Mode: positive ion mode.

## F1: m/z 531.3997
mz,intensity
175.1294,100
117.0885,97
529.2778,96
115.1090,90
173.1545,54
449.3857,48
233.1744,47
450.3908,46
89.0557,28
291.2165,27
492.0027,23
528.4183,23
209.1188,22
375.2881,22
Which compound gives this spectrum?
By mass alone: 173.1545 C10H21O2+. Eluted at 6.0 min.

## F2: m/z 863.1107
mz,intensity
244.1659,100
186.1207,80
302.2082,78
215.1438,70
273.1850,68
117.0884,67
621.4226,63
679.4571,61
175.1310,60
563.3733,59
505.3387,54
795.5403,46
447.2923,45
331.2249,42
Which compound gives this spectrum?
Unassigned. Eluted at 6.8 min.

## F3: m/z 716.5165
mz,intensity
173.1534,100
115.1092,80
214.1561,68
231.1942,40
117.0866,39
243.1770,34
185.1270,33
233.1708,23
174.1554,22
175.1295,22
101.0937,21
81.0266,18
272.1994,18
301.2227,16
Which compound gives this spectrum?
Ion formula probably C35H74NO13+. The call may need more than this one scan. Much of the strong signal is not assigned to this ion. Eluted at 6.9 min.

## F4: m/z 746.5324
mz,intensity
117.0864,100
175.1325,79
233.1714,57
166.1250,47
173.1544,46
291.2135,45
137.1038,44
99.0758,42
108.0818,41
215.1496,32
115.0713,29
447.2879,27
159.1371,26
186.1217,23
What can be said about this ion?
By mass alone: 173.1544 C10H21O2+, 108.0818 C7H10N+. Eluted at 7.0 min.

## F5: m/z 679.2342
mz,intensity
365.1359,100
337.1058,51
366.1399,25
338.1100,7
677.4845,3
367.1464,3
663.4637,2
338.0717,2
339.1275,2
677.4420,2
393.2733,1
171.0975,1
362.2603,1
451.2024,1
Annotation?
Candidate ion formulas, none certain: C34H40NaO13+ (score 0.10, explains 81%). Eluted at 7.3 min.

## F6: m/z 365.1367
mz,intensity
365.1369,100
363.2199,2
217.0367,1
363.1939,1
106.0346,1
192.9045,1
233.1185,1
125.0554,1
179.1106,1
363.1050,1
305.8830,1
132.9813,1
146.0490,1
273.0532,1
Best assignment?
Ion formula probably C20H22NaO5+. This ion alone may not settle the call. Eluted at 7.3 min.

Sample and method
Organism: Homo sapiens
MS platform: maXis
Material: skin
Clinical group: healthy
Project: DrugMetabolism
